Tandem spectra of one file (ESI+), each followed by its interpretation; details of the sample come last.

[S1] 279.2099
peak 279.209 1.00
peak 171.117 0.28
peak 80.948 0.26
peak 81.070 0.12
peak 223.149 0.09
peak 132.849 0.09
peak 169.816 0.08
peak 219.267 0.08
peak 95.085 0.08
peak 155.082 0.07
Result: Precursor loses C4H8 to 223.149. Ion formula probably C21H27+. A better scan would help confirm this. Retention 4.0 min.

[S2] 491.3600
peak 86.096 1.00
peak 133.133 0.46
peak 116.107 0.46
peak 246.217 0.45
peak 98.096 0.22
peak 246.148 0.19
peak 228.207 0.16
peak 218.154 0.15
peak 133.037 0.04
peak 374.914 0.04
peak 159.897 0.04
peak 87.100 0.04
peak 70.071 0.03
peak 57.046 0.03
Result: Low-mass fragments fit 133.133 C6H17N2O+, 98.096 C6H12N+, 86.096 C5H12N+. No confident formula. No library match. Retention 4.0 min.

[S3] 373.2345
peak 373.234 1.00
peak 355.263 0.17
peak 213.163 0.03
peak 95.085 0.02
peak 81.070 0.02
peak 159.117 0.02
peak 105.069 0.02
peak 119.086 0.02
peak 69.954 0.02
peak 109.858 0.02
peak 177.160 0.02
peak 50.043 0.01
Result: Peaks explained: 213.163 C16H21+, 95.085 C7H11+, 81.070 C6H9+. Ion formula probably C21H34NaO4+. Retention 4.1 min.

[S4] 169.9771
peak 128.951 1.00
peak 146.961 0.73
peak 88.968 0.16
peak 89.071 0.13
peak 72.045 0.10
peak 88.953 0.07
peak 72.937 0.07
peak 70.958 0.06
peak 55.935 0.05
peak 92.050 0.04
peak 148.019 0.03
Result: Likely inorganic or metal-containing ion. Confidence 0.80. Retention 4.1 min.

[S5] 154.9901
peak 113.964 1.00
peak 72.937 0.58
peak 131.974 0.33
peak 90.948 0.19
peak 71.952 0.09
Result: Likely inorganic or metal-containing ion. Confidence 0.80. Retention 4.1 min.

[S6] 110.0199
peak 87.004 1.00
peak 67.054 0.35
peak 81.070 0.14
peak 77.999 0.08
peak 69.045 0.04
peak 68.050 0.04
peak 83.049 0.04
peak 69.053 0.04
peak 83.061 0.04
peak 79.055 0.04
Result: Likely magnesium adduct ion: MgC2H4N3O+. A better scan would help confirm this. Confidence 0.90. Retention 4.2 min.

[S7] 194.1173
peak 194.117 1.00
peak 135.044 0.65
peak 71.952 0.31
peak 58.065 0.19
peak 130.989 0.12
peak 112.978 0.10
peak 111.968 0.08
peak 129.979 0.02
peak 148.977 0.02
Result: Precursor loses C3H9N to 135.044. Peaks explained: 135.044 C8H7O2+, 58.065 C3H8N+. Ion C11H16NO2+, likely [M]+ of C11H16NO2; structure open. Confidence 0.81. Retention 4.2 min.
Candidates for C11H16NO2 [M]+, with the chance of each: (4-carboxyphenyl)methyl-trimethylazanium, C[N+](C)(C)Cc1ccc(C(=O)O)cc1, p=0.48; (3-carboxyphenyl)methyl-trimethylazanium, C[N+](C)(C)Cc1cccc(C(=O)O)c1, p=0.03; something else, p=0.49

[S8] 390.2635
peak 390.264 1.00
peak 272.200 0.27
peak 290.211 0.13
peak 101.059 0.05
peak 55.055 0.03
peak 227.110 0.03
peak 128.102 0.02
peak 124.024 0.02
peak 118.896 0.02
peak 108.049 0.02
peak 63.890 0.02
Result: Composition C23H36NO4+; not identified further. A better scan would help confirm this. Confidence 0.95. Retention 4.2 min.

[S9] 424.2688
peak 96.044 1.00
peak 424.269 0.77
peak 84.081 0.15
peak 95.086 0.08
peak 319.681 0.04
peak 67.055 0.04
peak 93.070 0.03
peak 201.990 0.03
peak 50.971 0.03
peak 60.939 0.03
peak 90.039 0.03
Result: Main product ions: 96.044 C5H6NO+, 95.086 C7H11+, 84.081 C5H10N+. Ion formula probably C23H38NO6+. Confidence 0.52. Retention 4.3 min.

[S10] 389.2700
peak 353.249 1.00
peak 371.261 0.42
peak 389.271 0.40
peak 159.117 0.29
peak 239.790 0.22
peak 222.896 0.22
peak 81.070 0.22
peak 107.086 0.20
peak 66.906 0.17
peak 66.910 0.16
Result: Precursor loses 2 H2O to 353.249. Composition C24H37O4+; not identified further. A better scan would help confirm this. Retention 4.3 min.

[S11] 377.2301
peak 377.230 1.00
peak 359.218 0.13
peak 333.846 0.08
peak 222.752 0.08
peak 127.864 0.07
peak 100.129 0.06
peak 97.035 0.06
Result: Ion C20H34NaO5+, likely [M+Na]+ of C20H34O5; structure open. Retention 4.4 min.

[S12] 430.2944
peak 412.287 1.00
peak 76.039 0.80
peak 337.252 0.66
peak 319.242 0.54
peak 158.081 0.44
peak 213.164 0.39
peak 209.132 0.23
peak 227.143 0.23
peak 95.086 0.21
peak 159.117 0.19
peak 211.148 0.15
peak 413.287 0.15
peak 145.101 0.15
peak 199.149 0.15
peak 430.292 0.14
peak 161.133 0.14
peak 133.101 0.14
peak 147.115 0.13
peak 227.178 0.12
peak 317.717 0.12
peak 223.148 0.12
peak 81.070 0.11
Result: Main product ions: 337.252 C24H33O+, 319.242 C24H31+, 213.164 C16H21+, 209.132 C16H17+, 158.081 C7H12NO3+, 76.039 C2H6NO2+. Composition C26H40NO4+; not identified further. Confidence 1.00. Retention 4.5 min.

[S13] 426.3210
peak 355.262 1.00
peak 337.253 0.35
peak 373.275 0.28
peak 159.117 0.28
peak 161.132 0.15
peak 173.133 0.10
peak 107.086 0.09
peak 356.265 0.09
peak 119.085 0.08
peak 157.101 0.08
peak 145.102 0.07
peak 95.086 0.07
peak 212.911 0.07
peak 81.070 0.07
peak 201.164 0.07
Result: Assigned ions: 373.275 C24H37O3+, 355.262 C24H35O2+, 337.253 C24H33O+, 159.117 C12H15+. [M+NH4]+ of C24H40O5; best candidate, uncertain: Muricholic acid, CC(CCC(=O)O)C1CCC2C3C(O)C(O)C4CC(O)CCC4(C)C3CCC12C. Confidence 0.70. Retention 4.5 min.
Candidates for C24H40O5 [M+NH4]+, with the chance of each: Muricholic acid, CC(CCC(=O)O)C1CCC2C3C(O)C(O)C4CC(O)CCC4(C)C3CCC12C, p=0.70; CC(CCC(=O)O)C1CCC2C3C(O)CC4CC(O)CCC4(C)C3C(O)CC12C, p=0.05; something else, p=0.25

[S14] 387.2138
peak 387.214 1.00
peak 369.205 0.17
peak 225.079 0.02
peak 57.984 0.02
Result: Ion formula probably C21H32NaO5+. Confidence 0.90. Retention 4.6 min.

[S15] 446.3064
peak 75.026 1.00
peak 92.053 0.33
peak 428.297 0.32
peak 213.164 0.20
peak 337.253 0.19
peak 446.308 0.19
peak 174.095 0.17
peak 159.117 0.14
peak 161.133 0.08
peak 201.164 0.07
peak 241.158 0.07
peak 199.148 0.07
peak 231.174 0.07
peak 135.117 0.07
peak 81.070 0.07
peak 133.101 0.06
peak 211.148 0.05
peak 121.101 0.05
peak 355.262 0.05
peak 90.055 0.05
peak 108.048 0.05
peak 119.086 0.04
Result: Precursor loses H2O to 428.297. Fragments: 428.297 C27H42NOS+, 92.053 C3H10NS+, 75.026 C3H7S+. Ion formula probably C27H44NO2S+. Confidence 0.72. Retention 4.6 min.
Candidates, with the chance of each: CSCCNC(=O)CCC(C)C1CCC2C3C(O)C(O)C4CC(O)CCC4(C)C3CCC12C as [M+H-2H2O]+, p=0.17; CSCCNC(=O)CCC(C)C1CCC2C3C(O)CC4CC(=O)CCC4(C)C3CCC12C as [M+H-H2O]+ (in silico), p=0.06; something else, p=0.77

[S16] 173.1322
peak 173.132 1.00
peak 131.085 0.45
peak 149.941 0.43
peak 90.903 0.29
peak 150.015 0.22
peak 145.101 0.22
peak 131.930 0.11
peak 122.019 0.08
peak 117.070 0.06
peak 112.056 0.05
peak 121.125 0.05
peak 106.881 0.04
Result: Precursor loses C2H4 to 145.101, C3H6 to 131.085, C4H8 to 117.070. Peaks explained: 145.101 C11H13+, 131.085 C10H11+, 117.070 C9H9+. Ion formula probably C13H17+. Retention 4.7 min.

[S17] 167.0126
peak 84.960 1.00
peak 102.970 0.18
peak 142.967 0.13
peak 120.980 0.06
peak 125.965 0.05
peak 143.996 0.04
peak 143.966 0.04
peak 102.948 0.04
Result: Likely inorganic or metal-containing ion. Confidence 0.80. Retention 4.7 min.

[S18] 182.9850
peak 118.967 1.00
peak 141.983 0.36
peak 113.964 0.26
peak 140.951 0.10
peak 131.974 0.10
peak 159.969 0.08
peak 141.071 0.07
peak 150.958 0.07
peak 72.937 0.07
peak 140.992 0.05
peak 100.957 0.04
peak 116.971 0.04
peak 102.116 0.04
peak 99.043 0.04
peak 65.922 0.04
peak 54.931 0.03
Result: Likely inorganic or metal-containing ion. Confidence 0.80. Retention 4.7 min.

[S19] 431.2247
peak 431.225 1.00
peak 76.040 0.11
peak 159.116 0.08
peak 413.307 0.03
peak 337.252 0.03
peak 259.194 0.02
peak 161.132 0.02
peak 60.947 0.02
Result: Low-mass fragments fit 161.132 C12H17+, 159.116 C12H15+, 76.040 C2H6NO2+. No confident formula. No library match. Retention 4.7 min.

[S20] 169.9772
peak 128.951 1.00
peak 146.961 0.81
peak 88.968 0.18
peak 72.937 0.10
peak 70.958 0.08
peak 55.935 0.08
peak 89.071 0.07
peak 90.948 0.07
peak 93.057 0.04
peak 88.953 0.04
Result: Likely inorganic or metal-containing ion. Confidence 0.80. Retention 4.8 min.

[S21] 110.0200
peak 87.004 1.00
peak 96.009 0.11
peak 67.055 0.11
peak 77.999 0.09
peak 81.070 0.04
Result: Likely magnesium adduct ion: MgC2H4N3O+. A better scan would help confirm this. Confidence 0.90. Retention 4.8 min.

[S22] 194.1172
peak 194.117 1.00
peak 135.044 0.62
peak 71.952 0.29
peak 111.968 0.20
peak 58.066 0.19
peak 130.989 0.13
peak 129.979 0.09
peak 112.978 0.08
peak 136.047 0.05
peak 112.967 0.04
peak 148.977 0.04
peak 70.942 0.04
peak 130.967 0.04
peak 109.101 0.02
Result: Precursor loses C3H9N to 135.044. Main product ions: 135.044 C8H7O2+, 58.066 C3H8N+. Ion C11H16NO2+, likely [M]+ of C11H16NO2; structure open. Confidence 0.80. Retention 4.8 min.
Candidates for C11H16NO2 [M]+, with the chance of each: (4-carboxyphenyl)methyl-trimethylazanium, C[N+](C)(C)Cc1ccc(C(=O)O)cc1, p=0.48; (3-carboxyphenyl)methyl-trimethylazanium, C[N+](C)(C)Cc1cccc(C(=O)O)c1, p=0.03; something else, p=0.49

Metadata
Species: Rattus
Mass spectrometer: Q Exactive
Preparation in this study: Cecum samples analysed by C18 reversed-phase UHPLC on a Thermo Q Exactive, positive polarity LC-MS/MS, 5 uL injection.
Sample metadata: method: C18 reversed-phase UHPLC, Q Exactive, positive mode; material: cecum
Project: SEED - Rat Cecum
Tags: SEED, CMI, rat, cecum
MassIVE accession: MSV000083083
